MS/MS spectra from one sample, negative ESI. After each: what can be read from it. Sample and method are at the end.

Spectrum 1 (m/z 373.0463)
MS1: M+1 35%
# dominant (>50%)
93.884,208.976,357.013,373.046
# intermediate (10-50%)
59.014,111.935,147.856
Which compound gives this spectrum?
Reads as inorganic or metal-containing ion. RT 12.6 min. CE 40.

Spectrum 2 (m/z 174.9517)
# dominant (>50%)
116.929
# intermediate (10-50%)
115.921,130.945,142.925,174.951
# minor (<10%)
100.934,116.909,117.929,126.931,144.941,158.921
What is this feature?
Reads as inorganic or metal-containing ion. RT 12.6 min. CE 40.

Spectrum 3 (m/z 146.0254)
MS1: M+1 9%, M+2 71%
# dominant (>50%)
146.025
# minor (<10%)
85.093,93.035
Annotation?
Best ion formula, uncertain: C8H4NO2-. This scan alone may not settle the call. RT 12.6 min. CE 40.

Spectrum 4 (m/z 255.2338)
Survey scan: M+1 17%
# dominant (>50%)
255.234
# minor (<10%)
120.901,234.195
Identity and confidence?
The ion is C16H31O2-. This scan alone may not settle the call. RT 12.6 min. CE 40.

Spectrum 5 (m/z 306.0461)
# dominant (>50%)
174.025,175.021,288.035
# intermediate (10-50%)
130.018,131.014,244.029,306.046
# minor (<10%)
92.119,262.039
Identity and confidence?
Neutral losses: H2O to 288.035. Tentative formulas, best first: C14H10ClFN3O2- (94% of fragment height). Top candidate: [M-H]- of C14H11ClFN3O2. Assuming C14H10ClFN3O2-: fragments: 288.035 C14H8ClFN3O-, 262.039 C12H9ClN3O2-, 244.029 C12H7ClN3O-, 174.025 C6H6ClFN3-, 130.018 C4H5ClN3-. RT 12.6 min. CE 40.

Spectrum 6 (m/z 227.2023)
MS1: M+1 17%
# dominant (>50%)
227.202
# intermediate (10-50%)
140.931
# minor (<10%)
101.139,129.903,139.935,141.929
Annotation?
The ion is C14H27O2-. RT 12.7 min. CE 40.

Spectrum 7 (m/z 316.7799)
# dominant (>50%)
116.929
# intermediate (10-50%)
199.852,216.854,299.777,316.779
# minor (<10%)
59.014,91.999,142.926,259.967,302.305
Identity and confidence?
Reads as inorganic or metal-containing ion. RT 12.7 min. CE 40.

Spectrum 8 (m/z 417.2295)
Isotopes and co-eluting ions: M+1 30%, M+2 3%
# dominant (>50%)
417.229 [precursor]
# intermediate (10-50%)
98.002 [C4H2O3-•]
# minor (<10%)
99.009 [C4H3O3-],301.217 [C20H29O2-],302.292,308.852
What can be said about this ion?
Best ion formula, uncertain: C24H33O6-. RT 12.7 min. CE 40.
Structure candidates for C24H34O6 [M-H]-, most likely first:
  C=C1CCC2C(C)(COC(=O)CCC(=O)O)CCCC2(C)C1CCC1=CC(=O)OC1 0.10
  none of these 0.90

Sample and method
Species: Mus musculus
Mass spectrometer: Thermo Q Exactive HF hybrid Orbitrap
Preparation in this study: Cortex ground in liquid nitrogen, extracted with 80% methanol, diluted to 53% methanol, centrifuged. Reversed-phase UHPLC (Hypersil GOLD aQ) on Q Exactive HF, positive and negative modes; Compound Discoverer 3.1.
Study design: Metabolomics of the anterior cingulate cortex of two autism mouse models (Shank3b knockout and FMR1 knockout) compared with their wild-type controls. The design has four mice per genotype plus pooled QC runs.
This injection: genotype: Shank3b knockout; material: anterior cingulate cortex; sample source: Anterior Cingulate Cortex; chromatography: Reversed phase; Thermo Hypersil GOLD aQ (100 x 2.1mm,1.9um)
Project: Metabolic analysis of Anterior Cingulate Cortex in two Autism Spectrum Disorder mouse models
